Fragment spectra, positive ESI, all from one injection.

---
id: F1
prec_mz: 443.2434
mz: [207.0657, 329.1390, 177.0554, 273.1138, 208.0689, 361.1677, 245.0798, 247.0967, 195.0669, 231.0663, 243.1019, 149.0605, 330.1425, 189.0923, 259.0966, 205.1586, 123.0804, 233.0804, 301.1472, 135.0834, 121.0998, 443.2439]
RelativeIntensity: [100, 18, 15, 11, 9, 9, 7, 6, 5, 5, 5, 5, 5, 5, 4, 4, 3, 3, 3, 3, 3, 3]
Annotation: Likely formula C26H34O6 ([M+H]+, ion C26H35O6+). Estimated probability 0.81. Retention time: 4.9 min.
Annotated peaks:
- 443.2439: C26H35O6+ (precursor)
- 361.1677: C20H25O6+ (loss of C6H10)
- 329.1390: C19H21O5+
- 273.1138: C16H17O4+
- 259.0966: C15H15O4+
- 247.0967: C14H15O4+
- 245.0798: C14H13O4+
- 243.1019: C15H15O3+
- 231.0663: C13H11O4+
- 207.0657: C11H11O4+
- 195.0669: C10H11O4+
- 189.0923: C12H13O2+
- 177.0554: C10H9O3+
- 149.0605: C9H9O2+

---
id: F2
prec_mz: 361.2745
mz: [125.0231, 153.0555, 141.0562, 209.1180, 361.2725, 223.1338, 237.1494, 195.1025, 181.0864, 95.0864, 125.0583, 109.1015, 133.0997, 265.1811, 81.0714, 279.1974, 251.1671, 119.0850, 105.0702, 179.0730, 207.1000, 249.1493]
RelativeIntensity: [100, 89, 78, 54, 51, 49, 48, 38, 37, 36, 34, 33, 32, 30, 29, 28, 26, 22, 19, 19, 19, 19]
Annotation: Tentative composition C23H37O3+. Estimated probability 0.86. Retention time: 6.5 min.
Structure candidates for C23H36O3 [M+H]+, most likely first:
- Drostanolone propionate, CCC(=O)OC1CCC2C3CCC4CC(=O)C(C)CC4(C)C3CCC12C (0.10)
- not listed (0.90)
Annotated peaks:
- 361.2725: C23H37O3+ (precursor)
- 279.1974: C17H27O3+ (loss of C6H10)
- 265.1811: C16H25O3+ (loss of C7H12)
- 249.1493: C15H21O3+
- 237.1494: C14H21O3+
- 223.1338: C13H19O3+
- 209.1180: C12H17O3+
- 195.1025: C11H15O3+
- 181.0864: C10H13O3+
- 153.0555: C8H9O3+
- 141.0562: C7H9O3+
- 125.0231: C6H5O3+
- 119.0850: C9H11+
- 109.1015: C8H13+
- 105.0702: C8H9+
- 95.0864: C7H11+
- 81.0714: C6H9+

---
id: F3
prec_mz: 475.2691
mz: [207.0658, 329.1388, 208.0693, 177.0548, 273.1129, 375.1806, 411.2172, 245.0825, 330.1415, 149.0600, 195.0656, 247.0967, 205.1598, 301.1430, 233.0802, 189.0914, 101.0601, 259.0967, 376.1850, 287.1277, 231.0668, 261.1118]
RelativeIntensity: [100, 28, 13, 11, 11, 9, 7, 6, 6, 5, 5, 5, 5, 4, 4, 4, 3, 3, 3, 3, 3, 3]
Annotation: Tentative composition C27H39O7+. Estimated probability 0.69. Retention time: 5.1 min.
Annotated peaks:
- 411.2172: C25H31O5+ (loss of C2H8O2)
- 375.1806: C21H27O6+
- 329.1388: C19H21O5+
- 301.1430: C18H21O4+
- 273.1129: C16H17O4+
- 247.0967: C14H15O4+
- 245.0825: C14H13O4+
- 233.0802: C13H13O4+
- 207.0658: C11H11O4+
- 205.1598: C14H21O+
- 195.0656: C10H11O4+
- 177.0548: C10H9O3+
- 149.0600: C9H9O2+

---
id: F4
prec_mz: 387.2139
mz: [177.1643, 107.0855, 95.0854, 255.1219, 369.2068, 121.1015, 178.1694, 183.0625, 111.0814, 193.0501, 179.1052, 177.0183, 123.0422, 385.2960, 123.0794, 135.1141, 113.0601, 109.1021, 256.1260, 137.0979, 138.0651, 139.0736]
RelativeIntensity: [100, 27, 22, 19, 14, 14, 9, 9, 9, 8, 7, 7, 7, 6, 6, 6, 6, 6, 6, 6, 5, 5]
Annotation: Tentative formulas, best first: C21H32NaO5+, score 0.38. Small ions: 121.1015 C9H13+, 111.0814 C7H11O+, 109.1021 C8H13+, 107.0855 C8H11+, 95.0854 C7H11+. Retention time: 6.3 min.

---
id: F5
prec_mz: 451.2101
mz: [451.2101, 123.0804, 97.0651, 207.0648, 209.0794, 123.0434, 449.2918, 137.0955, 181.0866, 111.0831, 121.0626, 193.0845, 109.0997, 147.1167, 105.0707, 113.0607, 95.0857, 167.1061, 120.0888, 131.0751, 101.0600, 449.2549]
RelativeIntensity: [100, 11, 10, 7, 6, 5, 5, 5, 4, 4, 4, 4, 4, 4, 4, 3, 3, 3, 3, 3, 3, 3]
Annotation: [M+Na]+ of C25H32O6; a weak lead is CC(=O)OC1CCC2(C)C(CCC(C)C23Cc2c(O)cc4c(c2O3)COC4=O)C1(C)C or something close to it. Another ion of the same compound would help confirm this. Estimated probability 0.54. Retention time: 5.0 min.
Annotated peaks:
- 451.2101: C25H32NaO6+ (precursor)
- 209.0794: C9H14NaO4+
- 193.0845: C9H14NaO3+
- 181.0866: C10H13O3+
- 147.1167: C11H15+
- 137.0955: C9H13O+
- 121.0626: C6H10NaO+
- 113.0607: C6H9O2+
- 105.0707: C8H9+
- 101.0600: C5H9O2+
- 97.0651: C6H9O+
- 95.0857: C7H11+

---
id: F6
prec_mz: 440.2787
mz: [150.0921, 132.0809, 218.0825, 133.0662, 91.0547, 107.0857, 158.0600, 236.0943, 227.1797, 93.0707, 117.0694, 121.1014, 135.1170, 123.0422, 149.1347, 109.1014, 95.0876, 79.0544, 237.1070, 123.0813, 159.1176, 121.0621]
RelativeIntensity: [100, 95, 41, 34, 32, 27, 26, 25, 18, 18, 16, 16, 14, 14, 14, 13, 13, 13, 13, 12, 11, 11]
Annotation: Tentative composition C27H38NO4+. This spectrum alone may not be enough to confirm it. Estimated probability 0.55. Retention time: 5.9 min.
Annotated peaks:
- 236.0943: C12H14NO4+
- 227.1797: C17H23+
- 218.0825: C12H12NO3+
- 159.1176: C12H15+
- 158.0600: C10H8NO+
- 150.0921: C9H12NO+
- 135.1170: C10H15+
- 133.0662: C9H9O+
- 132.0809: C9H10N+
- 121.1014: C9H13+
- 117.0694: C9H9+
- 109.1014: C8H13+
- 107.0857: C8H11+
- 93.0707: C7H9+
- 91.0547: C7H7+
- 79.0544: C6H7+

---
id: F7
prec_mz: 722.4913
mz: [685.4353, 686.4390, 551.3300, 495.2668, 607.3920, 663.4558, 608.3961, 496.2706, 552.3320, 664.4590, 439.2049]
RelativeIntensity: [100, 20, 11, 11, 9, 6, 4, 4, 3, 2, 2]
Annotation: No confident match or formula. Retention time: 8.7 min.

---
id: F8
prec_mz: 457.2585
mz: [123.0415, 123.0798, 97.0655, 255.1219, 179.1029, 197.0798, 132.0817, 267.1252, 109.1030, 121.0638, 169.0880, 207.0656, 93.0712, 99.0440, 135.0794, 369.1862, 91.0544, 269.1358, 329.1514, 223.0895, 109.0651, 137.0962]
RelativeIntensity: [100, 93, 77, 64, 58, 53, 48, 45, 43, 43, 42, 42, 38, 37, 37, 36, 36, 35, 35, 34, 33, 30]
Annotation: Tentative composition C27H37O6+. Another ion of the same compound would help confirm this. Estimated probability 0.51. Retention time: 5.1 min.
Annotated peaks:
- 369.1862: C26H25O2+ (loss of CH12O4)
- 267.1252: C14H19O5+
- 255.1219: C13H19O5+
- 207.0656: C11H11O4+
- 197.0798: C10H13O4+
- 137.0962: C9H13O+
- 121.0638: C8H9O+
- 109.0651: C7H9O+
- 99.0440: C5H7O2+
- 97.0655: C6H9O+
- 93.0712: C7H9+
- 91.0544: C7H7+

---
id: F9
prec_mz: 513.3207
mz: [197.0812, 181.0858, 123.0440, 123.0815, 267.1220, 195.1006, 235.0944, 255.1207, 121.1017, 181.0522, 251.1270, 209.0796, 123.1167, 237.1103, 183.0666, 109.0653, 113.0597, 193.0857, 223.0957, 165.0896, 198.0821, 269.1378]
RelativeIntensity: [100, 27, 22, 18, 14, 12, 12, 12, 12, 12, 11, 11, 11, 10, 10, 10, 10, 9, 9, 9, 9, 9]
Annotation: Small ions: 121.1017 C9H13+. Retention time: 6.1 min.

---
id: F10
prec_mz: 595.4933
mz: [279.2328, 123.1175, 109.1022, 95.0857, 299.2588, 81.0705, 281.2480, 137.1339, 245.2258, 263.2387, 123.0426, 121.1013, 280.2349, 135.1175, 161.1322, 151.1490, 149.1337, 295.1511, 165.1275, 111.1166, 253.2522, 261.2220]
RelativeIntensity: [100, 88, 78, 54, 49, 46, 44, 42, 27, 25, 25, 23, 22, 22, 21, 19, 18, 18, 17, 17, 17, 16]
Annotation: A weak lead: FA 36:3;O4, C36H66O6, [M+H]+. Estimated probability 0.64. Retention time: 6.7 min.
Annotated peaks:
- 299.2588: C18H35O3+
- 281.2480: C18H33O2+
- 279.2328: C18H31O2+
- 263.2387: C18H31O+
- 261.2220: C18H29O+
- 253.2522: C17H33O+
- 245.2258: C18H29+
- 165.1275: C11H17O+
- 161.1322: C12H17+
- 151.1490: C11H19+
- 149.1337: C11H17+
- 137.1339: C10H17+
- 135.1175: C10H15+
- 123.1175: C9H15+
- 121.1013: C9H13+
- 111.1166: C8H15+
- 109.1022: C8H13+
- 95.0857: C7H11+
- 81.0705: C6H9+

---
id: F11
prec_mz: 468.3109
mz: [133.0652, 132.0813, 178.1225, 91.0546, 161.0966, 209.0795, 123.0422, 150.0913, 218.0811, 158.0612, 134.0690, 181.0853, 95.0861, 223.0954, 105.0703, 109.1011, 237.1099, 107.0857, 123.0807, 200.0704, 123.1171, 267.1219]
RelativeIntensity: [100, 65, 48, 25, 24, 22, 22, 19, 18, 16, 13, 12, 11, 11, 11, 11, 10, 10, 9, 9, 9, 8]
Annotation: Tentative composition C29H42NO4+. Estimated probability 0.86. Retention time: 6.3 min.
Annotated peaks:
- 223.0954: C12H15O4+
- 218.0811: C12H12NO3+
- 200.0704: C12H10NO2+
- 181.0853: C10H13O3+
- 178.1225: C11H16NO+
- 161.0966: C11H13O+
- 158.0612: C10H8NO+
- 150.0913: C9H12NO+
- 133.0652: C9H9O+
- 132.0813: C9H10N+
- 123.1171: C9H15+
- 109.1011: C8H13+
- 107.0857: C8H11+
- 105.0703: C8H9+
- 95.0861: C7H11+
- 91.0546: C7H7+

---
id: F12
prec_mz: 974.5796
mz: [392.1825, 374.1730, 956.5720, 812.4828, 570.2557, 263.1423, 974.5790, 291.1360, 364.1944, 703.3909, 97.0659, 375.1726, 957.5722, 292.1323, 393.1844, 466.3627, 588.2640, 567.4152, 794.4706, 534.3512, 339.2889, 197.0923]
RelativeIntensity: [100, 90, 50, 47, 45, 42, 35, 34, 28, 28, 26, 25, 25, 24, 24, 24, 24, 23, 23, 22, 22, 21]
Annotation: Losses from the precursor: H2O to 956.5720. Small ions: 97.0659 C6H9O+. Retention time: 4.9 min.

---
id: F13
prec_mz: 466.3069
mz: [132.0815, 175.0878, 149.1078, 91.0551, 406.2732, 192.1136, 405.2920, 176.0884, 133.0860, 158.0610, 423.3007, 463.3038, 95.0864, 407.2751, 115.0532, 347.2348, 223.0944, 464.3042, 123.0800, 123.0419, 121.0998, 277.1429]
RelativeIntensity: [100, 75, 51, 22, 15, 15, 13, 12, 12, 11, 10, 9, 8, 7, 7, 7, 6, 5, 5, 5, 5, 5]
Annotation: Tentative formulas, best first: C28H40N3O3+, score 0.16. Small ions: 132.0815 C9H10N+, 95.0864 C7H11+, 91.0551 C7H7+. Retention time: 5.4 min.

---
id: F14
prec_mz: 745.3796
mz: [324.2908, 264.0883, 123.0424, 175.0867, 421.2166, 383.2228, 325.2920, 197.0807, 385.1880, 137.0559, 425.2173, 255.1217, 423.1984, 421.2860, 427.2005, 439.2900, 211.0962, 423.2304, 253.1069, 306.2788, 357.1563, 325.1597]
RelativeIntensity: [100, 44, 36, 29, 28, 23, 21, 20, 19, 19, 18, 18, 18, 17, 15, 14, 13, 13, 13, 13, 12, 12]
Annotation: Unknown. Retention time: 5.5 min.

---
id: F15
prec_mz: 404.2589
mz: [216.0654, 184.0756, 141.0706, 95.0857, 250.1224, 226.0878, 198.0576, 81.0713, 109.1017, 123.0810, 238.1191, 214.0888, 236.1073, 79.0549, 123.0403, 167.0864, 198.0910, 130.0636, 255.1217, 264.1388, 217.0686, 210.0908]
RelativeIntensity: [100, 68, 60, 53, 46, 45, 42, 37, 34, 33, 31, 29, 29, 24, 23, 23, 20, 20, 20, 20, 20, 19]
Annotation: Tentative formulas, best first: C19H38N3O4S+, score 0.09. Small ions: 141.0706 C11H9+, 109.1017 C8H13+, 95.0857 C7H11+, 81.0713 C6H9+, 79.0549 C6H7+. Retention time: 6.2 min.

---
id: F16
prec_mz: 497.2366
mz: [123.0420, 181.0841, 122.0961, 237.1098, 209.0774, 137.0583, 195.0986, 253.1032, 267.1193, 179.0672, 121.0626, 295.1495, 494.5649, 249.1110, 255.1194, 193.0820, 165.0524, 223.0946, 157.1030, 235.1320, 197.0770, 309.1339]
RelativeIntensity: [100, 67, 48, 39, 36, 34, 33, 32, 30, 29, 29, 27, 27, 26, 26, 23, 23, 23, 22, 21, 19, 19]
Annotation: Tentative composition C23H38NaO10+. Estimated probability 0.65. Retention time: 7.4 min.
Annotated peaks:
- 237.1098: C11H18NaO4+
- 223.0946: C10H16NaO4+
- 209.0774: C9H14NaO4+
- 195.0986: C9H16NaO3+
- 181.0841: C8H14NaO3+
- 179.0672: C8H12NaO3+
- 165.0524: C7H10NaO3+
- 121.0626: C6H10NaO+

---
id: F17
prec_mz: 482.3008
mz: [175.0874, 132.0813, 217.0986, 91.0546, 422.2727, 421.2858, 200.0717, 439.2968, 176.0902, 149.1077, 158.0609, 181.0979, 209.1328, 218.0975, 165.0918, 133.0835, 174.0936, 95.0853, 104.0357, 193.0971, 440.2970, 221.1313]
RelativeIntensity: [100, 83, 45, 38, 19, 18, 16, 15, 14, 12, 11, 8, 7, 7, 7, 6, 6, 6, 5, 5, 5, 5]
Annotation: Tentative composition C23H40N5O6+. This scan alone may not settle the call. Estimated probability 0.56. Retention time: 5.3 min.
Annotated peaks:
- 221.1313: C17H17+
- 218.0975: C16H12N+
- 217.0986: C12H13N2O2+
- 209.1328: C16H17+
- 200.0717: C12H10NO2+
- 193.0971: C10H13N2O2+
- 181.0979: C9H13N2O2+
- 175.0874: C10H11N2O+
- 165.0918: C10H13O2+
- 158.0609: C10H8NO+
- 149.1077: C9H13N2+
- 132.0813: C9H10N+
- 104.0357: C3H6NO3+
- 95.0853: C7H11+
- 91.0546: C7H7+

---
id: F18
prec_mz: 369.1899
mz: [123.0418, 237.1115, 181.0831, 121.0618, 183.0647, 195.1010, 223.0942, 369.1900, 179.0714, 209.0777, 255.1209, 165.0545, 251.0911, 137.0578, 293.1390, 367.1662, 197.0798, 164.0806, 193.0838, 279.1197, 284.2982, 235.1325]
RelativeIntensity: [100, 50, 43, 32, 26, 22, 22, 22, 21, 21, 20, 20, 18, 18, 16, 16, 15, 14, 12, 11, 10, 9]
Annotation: Tentative composition C19H29O7+. Much of the strong signal is not assigned to this ion. Retention time: 8.2 min.

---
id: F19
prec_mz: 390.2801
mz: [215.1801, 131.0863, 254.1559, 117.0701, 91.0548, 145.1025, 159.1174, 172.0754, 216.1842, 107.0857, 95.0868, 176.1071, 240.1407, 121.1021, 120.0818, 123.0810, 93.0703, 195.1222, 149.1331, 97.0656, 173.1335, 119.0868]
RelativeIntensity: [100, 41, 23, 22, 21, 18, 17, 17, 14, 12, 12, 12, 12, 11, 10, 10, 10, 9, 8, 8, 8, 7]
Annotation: Tentative formulas, best first: C27H36NO+, score 0.80. If right, neutral C27H35NO, [M+H]+. If C27H36NO+: fragment formulas: 254.1559 C17H20NO+, 240.1407 C16H18NO+, 215.1801 C16H23+, 176.1071 C11H14NO+, 173.1335 C13H17+, 172.0754 C11H10NO+, 159.1174 C12H15+, 149.1331 C11H17+, 145.1025 C11H13+, 131.0863 C10H11+, 121.1021 C9H13+, 120.0818 C8H10N+, 119.0868 C9H11+, 117.0701 C9H9+, 107.0857 C8H11+, 97.0656 C6H9O+, 95.0868 C7H11+, 93.0703 C7H9+, 91.0548 C7H7+. Retention time: 6.0 min.

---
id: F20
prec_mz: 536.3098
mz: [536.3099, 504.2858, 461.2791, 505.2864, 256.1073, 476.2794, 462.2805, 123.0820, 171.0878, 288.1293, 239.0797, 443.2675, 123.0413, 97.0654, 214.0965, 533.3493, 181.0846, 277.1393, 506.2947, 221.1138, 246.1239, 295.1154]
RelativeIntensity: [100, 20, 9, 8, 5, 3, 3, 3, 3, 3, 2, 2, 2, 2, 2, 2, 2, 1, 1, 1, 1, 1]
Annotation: Losses from the precursor: CH4O to 504.2858, C2H5NO2 to 461.2791. Retention time: 5.5 min.

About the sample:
Listed for the study as a whole: Acremonium antarcticum, Acremonium blochii, Acremonium furcatum, Acremonium persicinum
Mass spectrometer: impact HD
Preparation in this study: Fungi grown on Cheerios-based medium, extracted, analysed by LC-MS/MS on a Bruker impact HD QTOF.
Medium: Cheerios-based medium
Method: LC-MS/MS, Bruker impact HD
Data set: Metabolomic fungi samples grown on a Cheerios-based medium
Tags: Metabolomic, fungi, Microbes, Cheerios
Accession: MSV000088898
